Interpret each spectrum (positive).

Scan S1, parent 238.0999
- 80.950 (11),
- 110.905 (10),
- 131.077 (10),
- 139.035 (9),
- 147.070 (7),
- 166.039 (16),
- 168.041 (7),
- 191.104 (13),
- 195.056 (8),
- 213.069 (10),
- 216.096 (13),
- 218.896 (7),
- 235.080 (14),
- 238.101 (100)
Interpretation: Composition C13H17ClNO+; not identified further. A better scan would help confirm this. Elutes at 2.5 min.

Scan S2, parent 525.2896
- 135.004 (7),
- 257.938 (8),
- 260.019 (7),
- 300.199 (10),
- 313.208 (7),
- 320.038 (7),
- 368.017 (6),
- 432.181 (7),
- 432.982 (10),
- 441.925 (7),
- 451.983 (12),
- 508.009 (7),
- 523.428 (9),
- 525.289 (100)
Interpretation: Ion formula probably C22H46NaO12+. Another ion of the same compound would help confirm this. Elutes at 2.5 min.

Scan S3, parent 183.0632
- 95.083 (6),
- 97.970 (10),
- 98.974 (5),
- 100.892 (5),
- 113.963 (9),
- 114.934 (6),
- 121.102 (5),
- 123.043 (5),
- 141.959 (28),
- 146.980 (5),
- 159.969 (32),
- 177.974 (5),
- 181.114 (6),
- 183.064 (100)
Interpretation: Likely inorganic or metal-containing ion. A better scan would help confirm this. Confidence 0.78. Elutes at 2.5 min.

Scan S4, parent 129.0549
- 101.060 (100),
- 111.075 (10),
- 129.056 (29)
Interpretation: Ion C6H9O3+, likely [M+H]+ of C6H8O3; structure open. Confidence 0.71. Elutes at 2.5 min.
Peak formulas, by exact mass: 101.060 = C5H9O2+ loss of CO; 129.056 = C6H9O3+ precursor
Ranked candidates for C6H8O3 [M+H]+: Furaneol, CC1=C(O)C(=O)C(C)O1: 0.08; 5-hydroxy-3,4-dimethyl-3H-furan-2-one, CC1=C(O)OC(=O)C1C: 0.04; 3-ethenyl-1,4-dioxan-2-one, C=CC1OCCOC1=O: 0.04; none of these: 0.84

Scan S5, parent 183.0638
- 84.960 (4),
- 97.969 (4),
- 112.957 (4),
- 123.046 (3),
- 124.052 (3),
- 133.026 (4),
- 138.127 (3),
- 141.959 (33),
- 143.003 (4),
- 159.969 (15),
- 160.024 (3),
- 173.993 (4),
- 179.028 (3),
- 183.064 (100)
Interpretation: Likely inorganic or metal-containing ion. A better scan would help confirm this. Confidence 0.75. Elutes at 2.6 min.

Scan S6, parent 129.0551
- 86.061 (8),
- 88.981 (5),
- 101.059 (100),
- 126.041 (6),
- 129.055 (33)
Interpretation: Composition C6H9O3+; not identified further. A better scan would help confirm this. Confidence 0.97. Elutes at 2.6 min.
Peak formulas, by exact mass: 101.059 = C5H9O2+ loss of CO; 129.055 = C6H9O3+ precursor
Ranked candidates for C6H10O4 [M+H-H2O]+: Monomethyl glutaric acid, COC(=O)CCCC(=O)O: 0.28; adipic acid, O=C(O)CCCCC(=O)O: 0.08; 2-Methylglutaric acid, CC(CCC(=O)O)C(=O)O: 0.03; none of these: 0.61

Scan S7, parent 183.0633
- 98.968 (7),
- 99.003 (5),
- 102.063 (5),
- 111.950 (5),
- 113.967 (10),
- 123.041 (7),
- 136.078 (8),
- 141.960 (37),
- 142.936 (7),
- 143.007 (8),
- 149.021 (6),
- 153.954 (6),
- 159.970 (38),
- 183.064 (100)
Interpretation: Likely inorganic or metal-containing ion. A better scan would help confirm this. Confidence 0.78. Elutes at 2.6 min.

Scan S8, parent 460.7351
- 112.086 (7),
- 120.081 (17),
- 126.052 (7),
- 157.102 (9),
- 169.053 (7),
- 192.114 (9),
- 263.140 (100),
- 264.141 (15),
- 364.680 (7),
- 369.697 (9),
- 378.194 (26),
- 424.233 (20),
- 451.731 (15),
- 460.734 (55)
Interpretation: Fragments with one fitting formula: 157.102 C12H13+, 120.081 C8H10N+. Formula: undetermined. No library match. Elutes at 2.6 min.

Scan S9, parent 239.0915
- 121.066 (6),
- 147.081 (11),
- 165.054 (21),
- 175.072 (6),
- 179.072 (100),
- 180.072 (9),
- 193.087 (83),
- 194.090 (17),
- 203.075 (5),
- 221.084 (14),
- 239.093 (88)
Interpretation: Ion C12H15O5+, likely [M+H]+ of C12H14O5; structure open. Confidence 0.77. Elutes at 2.6 min.
Peak formulas, by exact mass: 121.066 = C8H9O+; 147.081 = C10H11O+ loss of C2H4O4; 165.054 = C9H9O3+ loss of C3H6O2; 179.072 = C10H11O3+ loss of C2H4O2; 193.087 = C11H13O3+ loss of CH2O2; 239.093 = C12H15O5+ precursor
Ranked candidates for C12H14O5 [M+H]+: 3-carboxy-4-methyl-5-propylene-2-furanpropanoic acid, CC=Cc1oc(CCC(=O)O)c(C(=O)O)c1C: 0.22; 3,4-dimethyl-5-carboxyethyl-2-furanacrylic acid, Cc1c(C=CC(=O)O)oc(CCC(=O)O)c1C: 0.05; none of these: 0.73

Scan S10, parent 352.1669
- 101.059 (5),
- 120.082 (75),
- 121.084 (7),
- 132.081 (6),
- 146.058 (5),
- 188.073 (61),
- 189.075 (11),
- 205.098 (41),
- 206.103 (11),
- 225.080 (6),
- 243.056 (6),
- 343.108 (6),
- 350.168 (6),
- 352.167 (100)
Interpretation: Likely H-phe-trp-oh, NC(Cc1ccccc1)C(=O)NC(Cc1c[nH]c2ccccc12)C(=O)O or a close isomer (C20H21N3O3, [M+H]+). Confidence 0.75. Elutes at 2.7 min.
Peak formulas, by exact mass: 101.059 = C5H9O2+; 120.082 = C8H10N+; 132.081 = C9H10N+; 205.098 = C11H13N2O2+; 352.167 = C20H22N3O3+ precursor
Ranked candidates for C20H21N3O3 [M+H]+: H-phe-trp-oh, NC(Cc1ccccc1)C(=O)NC(Cc1c[nH]c2ccccc12)C(=O)O: 0.43; none of these: 0.57

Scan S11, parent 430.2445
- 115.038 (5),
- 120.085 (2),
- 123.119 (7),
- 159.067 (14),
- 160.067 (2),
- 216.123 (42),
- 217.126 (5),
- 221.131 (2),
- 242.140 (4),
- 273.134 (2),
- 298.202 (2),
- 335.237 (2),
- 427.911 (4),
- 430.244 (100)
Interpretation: Ion formula probably C21H36NO8+. A better scan would help confirm this. Confidence 0.80. Elutes at 2.7 min.
Peak formulas, by exact mass: 115.038 = C5H7O3+; 159.067 = C7H11O4+; 216.123 = C10H18NO4+; 242.140 = C12H20NO4+; 273.134 = C13H21O6+; 298.202 = C16H28NO4+; 430.244 = C21H36NO8+ precursor

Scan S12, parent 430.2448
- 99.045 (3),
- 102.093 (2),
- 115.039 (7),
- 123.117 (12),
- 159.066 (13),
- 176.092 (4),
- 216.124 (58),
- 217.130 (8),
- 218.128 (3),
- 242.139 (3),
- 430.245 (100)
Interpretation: [M+H]+ of C21H35NO8; a weak lead is COC(=O)CCC(=O)OCCN1C(C)(C)CC(OC(=O)CCC(=O)OC)CC1(C)C or something close to it. Class: Carboxylic acids and derivatives. Confidence 0.53. Elutes at 2.7 min.
Peak formulas, by exact mass: 99.045 = C5H7O2+; 102.093 = C5H12NO+; 115.039 = C5H7O3+; 123.117 = C9H15+; 159.066 = C7H11O4+; 176.092 = C7H14NO4+; 216.124 = C10H18NO4+; 242.139 = C12H20NO4+; 430.245 = C21H36NO8+ precursor
Ranked candidates for C21H35NO8 [M+H]+: COC(=O)CCC(=O)OCCN1C(C)(C)CC(OC(=O)CCC(=O)OC)CC1(C)C: 0.45; none of these: 0.55

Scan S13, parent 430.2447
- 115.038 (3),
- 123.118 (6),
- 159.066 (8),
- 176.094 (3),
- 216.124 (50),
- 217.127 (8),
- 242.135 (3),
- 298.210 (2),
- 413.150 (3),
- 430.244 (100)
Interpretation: Tentatively COC(=O)CCC(=O)OCCN1C(C)(C)CC(OC(=O)CCC(=O)OC)CC1(C)C (C21H35NO8, [M+H]+). Class: Carboxylic acids and derivatives. A better scan would help confirm this. Confidence 0.63. Elutes at 2.7 min.
Peak formulas, by exact mass: 115.038 = C5H7O3+; 123.118 = C9H15+; 159.066 = C7H11O4+; 216.124 = C10H18NO4+; 430.244 = C21H36NO8+ precursor
Ranked candidates for C21H35NO8 [M+H]+: COC(=O)CCC(=O)OCCN1C(C)(C)CC(OC(=O)CCC(=O)OC)CC1(C)C: 0.63; none of these: 0.37

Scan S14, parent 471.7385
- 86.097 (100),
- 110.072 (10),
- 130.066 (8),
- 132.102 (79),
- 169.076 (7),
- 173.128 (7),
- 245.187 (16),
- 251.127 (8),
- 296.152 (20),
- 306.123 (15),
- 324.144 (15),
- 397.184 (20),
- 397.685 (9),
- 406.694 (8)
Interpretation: Fragments with one fitting formula: 130.066 C9H8N+, 86.097 C5H12N+. Formula: undetermined. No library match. Elutes at 2.8 min.

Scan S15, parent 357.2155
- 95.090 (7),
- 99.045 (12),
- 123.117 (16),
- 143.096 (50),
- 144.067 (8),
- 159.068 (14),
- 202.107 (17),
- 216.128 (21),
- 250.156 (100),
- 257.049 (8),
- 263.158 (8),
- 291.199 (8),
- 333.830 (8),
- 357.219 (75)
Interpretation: Fragments with one fitting formula: 123.117 C9H15+, 99.045 C5H7O2+. Formula: undetermined. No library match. Elutes at 2.8 min.

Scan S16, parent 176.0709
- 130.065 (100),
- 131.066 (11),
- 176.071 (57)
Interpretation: Ion C10H10NO2+, likely [M+H]+ of C10H9NO2; structure open. A better scan would help confirm this. Confidence 0.92. Elutes at 2.9 min.
Peak formulas, by exact mass: 130.065 = C9H8N+ loss of CH2O2; 176.071 = C10H10NO2+ precursor
Ranked candidates for C10H9NO2 [M+H]+: Indole-3-acetic acid, O=C(O)Cc1c[nH]c2ccccc12: 0.25; 3,4-dihydroisoquinoline-3-carboxylic acid, O=C(O)C1Cc2ccccc2C=N1: 0.04; none of these: 0.71

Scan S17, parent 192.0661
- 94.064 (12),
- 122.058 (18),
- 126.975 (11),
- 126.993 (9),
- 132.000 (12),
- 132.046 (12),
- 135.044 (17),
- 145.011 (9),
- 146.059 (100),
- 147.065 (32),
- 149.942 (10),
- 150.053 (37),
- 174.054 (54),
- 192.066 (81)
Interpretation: Ion C10H10NO3+, likely [M+H]+ of C10H9NO3; structure open. Elutes at 2.9 min.

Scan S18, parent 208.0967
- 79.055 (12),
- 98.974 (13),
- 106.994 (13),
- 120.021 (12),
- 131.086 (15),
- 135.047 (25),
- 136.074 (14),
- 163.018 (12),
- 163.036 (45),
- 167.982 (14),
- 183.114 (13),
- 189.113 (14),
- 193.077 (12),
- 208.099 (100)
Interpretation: Ion formula probably C11H14NO3+. Elutes at 3.1 min.

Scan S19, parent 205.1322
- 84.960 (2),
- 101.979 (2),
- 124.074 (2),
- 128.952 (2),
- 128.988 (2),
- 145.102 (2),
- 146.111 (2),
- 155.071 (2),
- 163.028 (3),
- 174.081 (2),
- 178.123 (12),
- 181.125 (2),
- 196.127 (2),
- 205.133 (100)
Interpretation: Composition C10H18N2NaO+; not identified further. A better scan would help confirm this. Elutes at 3.2 min.

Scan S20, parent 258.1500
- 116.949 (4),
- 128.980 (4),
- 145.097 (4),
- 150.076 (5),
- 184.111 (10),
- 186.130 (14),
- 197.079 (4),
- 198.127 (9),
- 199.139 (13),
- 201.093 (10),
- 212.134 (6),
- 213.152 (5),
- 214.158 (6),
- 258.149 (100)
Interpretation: Ion C16H20NO2+, likely [M+H]+ of C16H19NO2; structure open. Elutes at 3.2 min.

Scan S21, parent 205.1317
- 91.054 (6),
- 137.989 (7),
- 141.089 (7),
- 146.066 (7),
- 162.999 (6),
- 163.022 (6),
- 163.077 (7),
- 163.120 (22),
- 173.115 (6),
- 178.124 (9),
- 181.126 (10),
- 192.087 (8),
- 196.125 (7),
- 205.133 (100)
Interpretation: Composition C10H18N2NaO+; not identified further. A better scan would help confirm this. Elutes at 3.2 min.

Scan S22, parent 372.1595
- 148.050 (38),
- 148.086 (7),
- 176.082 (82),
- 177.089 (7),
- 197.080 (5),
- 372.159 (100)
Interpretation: Tentatively Trazodone, O=c1n(CCCN2CCN(c3cccc(Cl)c3)CC2)nc2ccccn12 (C19H22ClN5O, [M+H]+). Class: Diazinanes. A better scan would help confirm this. Confidence 0.52. Elutes at 3.2 min.
Peak formulas, by exact mass: 148.050 = C7H6N3O+; 176.082 = C9H10N3O+; 372.159 = C19H23ClN5O+ precursor
Ranked candidates for C19H22ClN5O [M+H]+: Trazodone, O=c1n(CCCN2CCN(c3cccc(Cl)c3)CC2)nc2ccccn12: 0.52; none of these: 0.48

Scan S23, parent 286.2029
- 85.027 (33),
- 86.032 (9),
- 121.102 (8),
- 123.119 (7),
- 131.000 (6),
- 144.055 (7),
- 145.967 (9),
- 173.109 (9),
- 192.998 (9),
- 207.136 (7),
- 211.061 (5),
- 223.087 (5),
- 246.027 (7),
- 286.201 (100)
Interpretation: Composition C15H28NO4+; not identified further. A better scan would help confirm this. Elutes at 3.2 min.

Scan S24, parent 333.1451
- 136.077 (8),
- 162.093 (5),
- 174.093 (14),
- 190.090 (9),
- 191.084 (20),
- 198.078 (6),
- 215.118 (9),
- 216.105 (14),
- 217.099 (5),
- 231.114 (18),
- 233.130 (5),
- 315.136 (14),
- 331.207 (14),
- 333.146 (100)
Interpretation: Composition C17H21N2O5+; not identified further. A better scan would help confirm this. Elutes at 3.2 min.

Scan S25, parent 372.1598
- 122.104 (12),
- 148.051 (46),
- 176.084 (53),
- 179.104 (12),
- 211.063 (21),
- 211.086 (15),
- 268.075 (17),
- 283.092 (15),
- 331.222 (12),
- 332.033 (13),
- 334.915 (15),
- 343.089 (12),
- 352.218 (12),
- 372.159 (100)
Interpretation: Tentatively Trazodone, O=c1n(CCCN2CCN(c3cccc(Cl)c3)CC2)nc2ccccn12 (C19H22ClN5O, [M+H]+). Elutes at 3.2 min.

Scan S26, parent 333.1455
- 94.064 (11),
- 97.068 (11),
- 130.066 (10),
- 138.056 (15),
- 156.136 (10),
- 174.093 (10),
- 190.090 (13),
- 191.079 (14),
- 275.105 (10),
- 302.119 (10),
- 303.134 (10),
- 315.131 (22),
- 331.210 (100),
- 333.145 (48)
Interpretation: Composition C17H21N2O5+; not identified further. A better scan would help confirm this. Some main peaks are unassigned, so the spectrum may be mixed. Elutes at 3.2 min.

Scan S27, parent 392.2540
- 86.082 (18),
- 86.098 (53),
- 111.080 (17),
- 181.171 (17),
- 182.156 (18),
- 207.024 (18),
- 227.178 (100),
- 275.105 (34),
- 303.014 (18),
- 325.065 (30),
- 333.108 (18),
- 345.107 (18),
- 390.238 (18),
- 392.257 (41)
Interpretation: Ion formula probably C21H34N3O4+. Some main peaks are unassigned, so the spectrum may be mixed. Elutes at 3.2 min.

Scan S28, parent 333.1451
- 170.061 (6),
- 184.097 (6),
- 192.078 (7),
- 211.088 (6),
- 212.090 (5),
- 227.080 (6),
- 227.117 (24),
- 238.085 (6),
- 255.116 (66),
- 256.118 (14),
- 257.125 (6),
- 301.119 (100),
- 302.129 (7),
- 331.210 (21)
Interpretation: Ion C17H21N2O5+, likely [M+H]+ of C17H20N2O5; structure open. Confidence 0.90. Elutes at 3.2 min.
Peak formulas, by exact mass: 170.061 = C11H8NO+; 184.097 = C9H14NO3+; 211.088 = C13H11N2O+; 227.080 = C13H11N2O2+; 227.117 = C14H15N2O+; 301.119 = C16H17N2O4+ loss of CH4O

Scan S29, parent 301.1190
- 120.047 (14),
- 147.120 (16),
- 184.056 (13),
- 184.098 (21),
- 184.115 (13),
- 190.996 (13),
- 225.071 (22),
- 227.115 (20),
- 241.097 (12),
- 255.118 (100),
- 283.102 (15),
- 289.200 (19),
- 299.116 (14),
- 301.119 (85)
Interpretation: Ion C16H17N2O4+, likely [M+H]+ of C16H16N2O4; structure open. Some main peaks are unassigned, so the spectrum may be mixed. Elutes at 3.2 min.

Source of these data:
Source: Homo sapiens
Acquired on: maXis 4G
Preparation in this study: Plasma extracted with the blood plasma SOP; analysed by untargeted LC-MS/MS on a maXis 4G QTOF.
Material: blood plasma
Clinical group: healthy
Title: Nobel twin study blood plasma
Repository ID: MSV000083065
